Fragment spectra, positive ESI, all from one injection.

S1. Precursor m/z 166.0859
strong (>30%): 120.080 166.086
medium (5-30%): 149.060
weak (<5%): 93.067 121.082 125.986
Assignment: [M+H]+ of C9H11NO2, probably Phenylalanine, NC(Cc1ccccc1)C(=O)O. Likely class: Carboxylic acids and derivatives. This scan alone may not settle the call. tR 0.7 min.
Fragment ions: 120.080: C8H10N+ phenylalanine immonium | 149.060: C9H9O2+ (loss of NH3) | 166.086: precursor
Candidates for C9H11NO2 [M+H]+, with the chance of each: Phenylalanine, NC(Cc1ccccc1)C(=O)O, p=0.82 | not listed, p=0.18

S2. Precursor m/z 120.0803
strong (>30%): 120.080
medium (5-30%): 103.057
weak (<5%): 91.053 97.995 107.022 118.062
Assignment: Composition C8H10N+; not identified further. tR 0.7 min.

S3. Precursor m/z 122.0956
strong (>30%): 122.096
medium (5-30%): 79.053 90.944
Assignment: Composition C8H12N+; not identified further. This scan alone may not settle the call. tR 0.9 min.
Fragment ions: 79.053: C6H7+ (loss of C2H5N) | 122.096: precursor

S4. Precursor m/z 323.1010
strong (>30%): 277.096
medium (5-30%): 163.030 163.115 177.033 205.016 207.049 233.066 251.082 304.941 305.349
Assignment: Reads as metal adduct ion. tR 2.0 min.

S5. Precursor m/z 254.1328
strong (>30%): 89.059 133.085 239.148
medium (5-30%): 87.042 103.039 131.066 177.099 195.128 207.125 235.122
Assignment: Low-mass fragments fit 89.059 C4H9O2+. tR 2.0 min.

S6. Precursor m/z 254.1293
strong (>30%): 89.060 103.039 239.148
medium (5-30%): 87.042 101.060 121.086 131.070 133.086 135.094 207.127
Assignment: Low-mass fragments fit 89.060 C4H9O2+. tR 2.0 min.

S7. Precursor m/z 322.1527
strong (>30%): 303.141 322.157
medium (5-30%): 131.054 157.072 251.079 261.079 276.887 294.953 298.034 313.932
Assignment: Tentative composition C19H20N3O2+. This scan alone may not settle the call. tR 2.1 min.

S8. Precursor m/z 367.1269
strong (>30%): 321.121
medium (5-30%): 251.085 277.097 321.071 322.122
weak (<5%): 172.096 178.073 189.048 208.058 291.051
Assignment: Tentative composition C20H19N2O5+. This scan alone may not settle the call. tR 2.2 min.
Fragment ions: 277.097: C17H13N2O2+ (loss of C3H6O3) | 321.121: C19H17N2O3+ (loss of CH2O2)

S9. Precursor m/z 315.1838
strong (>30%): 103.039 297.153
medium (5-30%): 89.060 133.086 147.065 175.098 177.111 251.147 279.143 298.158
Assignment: Likely magnesium adduct ion: MgC15H31O3S+. tR 2.2 min.

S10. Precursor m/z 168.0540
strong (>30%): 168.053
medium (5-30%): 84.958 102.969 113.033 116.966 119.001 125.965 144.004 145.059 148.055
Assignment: Not annotated. tR 2.3 min.

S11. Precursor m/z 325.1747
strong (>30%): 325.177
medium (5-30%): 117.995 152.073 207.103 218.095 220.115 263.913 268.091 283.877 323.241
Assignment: Tentative composition C16H25N2O5+. This scan alone may not settle the call. tR 2.3 min.

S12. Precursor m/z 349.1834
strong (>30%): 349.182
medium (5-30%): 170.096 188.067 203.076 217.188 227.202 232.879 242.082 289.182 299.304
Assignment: Tentative composition C14H30NaO8+. Another ion of the same compound would help confirm this. tR 2.4 min.

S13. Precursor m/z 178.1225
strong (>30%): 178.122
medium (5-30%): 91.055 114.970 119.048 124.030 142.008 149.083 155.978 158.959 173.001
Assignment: Likely formula C11H15NO ([M+H]+, ion C11H16NO+). tR 2.4 min.

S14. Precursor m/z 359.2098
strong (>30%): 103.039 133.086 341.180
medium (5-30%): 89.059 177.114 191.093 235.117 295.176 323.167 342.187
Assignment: Likely magnesium adduct ion: MgC17H35O4S+. tR 2.4 min.

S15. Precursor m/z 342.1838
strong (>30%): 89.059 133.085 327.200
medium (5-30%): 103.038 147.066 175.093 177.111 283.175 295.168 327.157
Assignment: Likely magnesium adduct ion: MgC18H28N3S+. tR 2.4 min.

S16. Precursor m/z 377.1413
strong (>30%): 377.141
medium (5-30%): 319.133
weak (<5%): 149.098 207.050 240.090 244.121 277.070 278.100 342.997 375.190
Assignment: Tentative composition C14H26NaO10+. This scan alone may not settle the call. tR 2.4 min.

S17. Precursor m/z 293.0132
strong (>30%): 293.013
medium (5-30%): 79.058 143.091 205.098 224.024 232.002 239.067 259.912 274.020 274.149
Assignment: Tentative composition C9H10N4NaO2S2+. This scan alone may not settle the call. tR 2.6 min.

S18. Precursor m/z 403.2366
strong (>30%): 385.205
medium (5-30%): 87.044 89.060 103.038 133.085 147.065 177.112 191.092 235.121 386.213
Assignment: Likely magnesium adduct ion: MgC14H36N4O6Na+. tR 2.6 min.

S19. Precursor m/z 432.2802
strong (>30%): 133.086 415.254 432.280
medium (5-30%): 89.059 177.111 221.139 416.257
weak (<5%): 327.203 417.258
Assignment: [M+NH4]+ of C18H38O10, probably Nonaethylene glycol, OCCOCCOCCOCCOCCOCCOCCOCCOCCO. Likely class: Organooxygen compounds. tR 2.6 min.
Fragment ions: 89.059: C4H9O2+ (piece *CCOCCO) | 133.086: C6H13O3+ (piece *CCOCCOCCO) | 177.111: C8H17O4+ (piece *CCOCCOCCOCCO) | 221.139: C10H21O5+ (piece *CCOCCOCCOCCOCCO) | 415.254: C18H39O10+ (loss of NH3) | 432.280: precursor
Candidates for C18H38O10 [M+NH4]+, with the chance of each: Nonaethylene glycol, OCCOCCOCCOCCOCCOCCOCCOCCOCCO, p=0.87 | not listed, p=0.13

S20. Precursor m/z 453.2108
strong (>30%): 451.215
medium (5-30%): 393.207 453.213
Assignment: Tentative composition C18H38KO10+. Another ion of the same compound would help confirm this. Much of the strong signal is not assigned to this ion. tR 2.7 min.

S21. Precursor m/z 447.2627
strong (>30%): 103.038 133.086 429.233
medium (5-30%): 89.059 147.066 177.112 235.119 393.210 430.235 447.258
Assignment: Low-mass fragments fit 133.086 C6H13O3+, 103.038 C4H7O3+, 89.059 C4H9O2+. tR 2.7 min.

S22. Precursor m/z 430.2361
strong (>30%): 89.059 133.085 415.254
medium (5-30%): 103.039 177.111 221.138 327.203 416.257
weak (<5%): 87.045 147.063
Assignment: Low-mass fragments fit 103.039 C4H7O3+, 89.059 C4H9O2+. tR 2.7 min.

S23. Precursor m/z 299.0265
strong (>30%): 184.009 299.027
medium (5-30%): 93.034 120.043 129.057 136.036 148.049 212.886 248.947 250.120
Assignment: Tentative composition C10H11N4O3S2+. tR 2.8 min.

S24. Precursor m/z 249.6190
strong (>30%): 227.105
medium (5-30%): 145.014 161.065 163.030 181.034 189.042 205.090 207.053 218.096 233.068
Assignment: Not annotated. tR 2.8 min.

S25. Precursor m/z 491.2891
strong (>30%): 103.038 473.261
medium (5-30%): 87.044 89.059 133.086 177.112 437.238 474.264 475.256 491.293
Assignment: Tentative composition C28H44O5P+. This spectrum alone may not be enough to confirm it. tR 2.8 min.

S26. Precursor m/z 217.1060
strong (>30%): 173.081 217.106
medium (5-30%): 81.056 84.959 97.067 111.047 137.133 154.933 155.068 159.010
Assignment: Composition C10H17O5+; not identified further. This scan alone may not settle the call. tR 2.8 min.

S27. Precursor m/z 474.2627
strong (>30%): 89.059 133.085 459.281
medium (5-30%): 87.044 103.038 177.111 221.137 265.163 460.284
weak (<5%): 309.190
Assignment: Low-mass fragments fit 103.038 C4H7O3+, 89.059 C4H9O2+, 87.044 C4H7O2+. tR 2.8 min.

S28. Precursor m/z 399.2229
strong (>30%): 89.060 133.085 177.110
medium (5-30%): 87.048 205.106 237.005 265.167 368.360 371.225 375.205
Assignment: Likely formula C17H34O10 ([M+H]+, ion C17H35O10+). tR 2.8 min.
Fragment ions: 89.060: C4H9O2+ | 133.085: C6H13O3+ | 205.106: C9H17O5+ (loss of C8H18O5) | 371.225: C16H35O9+ (loss of CO)
Candidates for C17H34O10 [M+H]+, with the chance of each: O=C(O)CCOCCOCCOCCOCCOCCOCCOCCO, p=0.38 | not listed, p=0.62

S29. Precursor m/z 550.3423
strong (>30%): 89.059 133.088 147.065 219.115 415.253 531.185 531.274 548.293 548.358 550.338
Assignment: Tentative composition C23H52NO13+. This scan alone may not settle the call. Much of the strong signal is not assigned to this ion. tR 2.9 min.

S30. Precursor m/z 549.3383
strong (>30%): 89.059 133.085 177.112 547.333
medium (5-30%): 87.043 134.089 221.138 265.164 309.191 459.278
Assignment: Low-mass fragments fit 89.059 C4H9O2+, 87.043 C4H7O2+. tR 2.9 min.

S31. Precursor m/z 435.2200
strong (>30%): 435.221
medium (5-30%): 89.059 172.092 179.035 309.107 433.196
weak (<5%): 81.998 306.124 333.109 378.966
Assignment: Tentative composition C18H36NaO10+. Another ion of the same compound would help confirm this. tR 3.0 min.

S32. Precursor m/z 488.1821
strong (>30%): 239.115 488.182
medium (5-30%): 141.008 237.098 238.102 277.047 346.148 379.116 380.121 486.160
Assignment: Tentative composition C22H27ClN7O4+. tR 3.0 min.
Fragment ions: 141.008: C5H4ClN3+• | 237.098: C10H13N4O3+ | 346.148: C16H20N5O4+ (loss of C6H7ClN2) | 379.116: C17H20ClN4O4+ (loss of C5H7N3) | 380.121: C15H19ClN7O3+ (loss of C7H8O) | 488.182: precursor
Candidates for C22H26ClN7O4 [M+H]+, with the chance of each: O=C(NCc1ncccn1)c1cnc(NC(CO)CCCO)nc1NCc1ccc(O)c(Cl)c1 (in silico), p=0.10 | not listed, p=0.90

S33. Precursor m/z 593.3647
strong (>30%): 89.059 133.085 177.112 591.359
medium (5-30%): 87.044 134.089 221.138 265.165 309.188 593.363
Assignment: Low-mass fragments fit 89.059 C4H9O2+, 87.044 C4H7O2+. tR 3.0 min.

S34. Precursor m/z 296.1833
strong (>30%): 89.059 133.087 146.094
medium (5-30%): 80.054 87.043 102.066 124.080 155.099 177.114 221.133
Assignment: Low-mass fragments fit 133.087 C6H13O3+, 89.059 C4H9O2+, 87.043 C4H7O2+. tR 3.0 min.

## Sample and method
Species: Homo sapiens
MS platform: maXis impact HD
Preparation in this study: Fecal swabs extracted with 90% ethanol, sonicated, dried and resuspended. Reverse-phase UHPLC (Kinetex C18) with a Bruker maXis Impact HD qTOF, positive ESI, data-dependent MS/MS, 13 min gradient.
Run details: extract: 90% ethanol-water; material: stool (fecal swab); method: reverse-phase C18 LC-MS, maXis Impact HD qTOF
Study: American Gut Phase 1 - Metabolomics
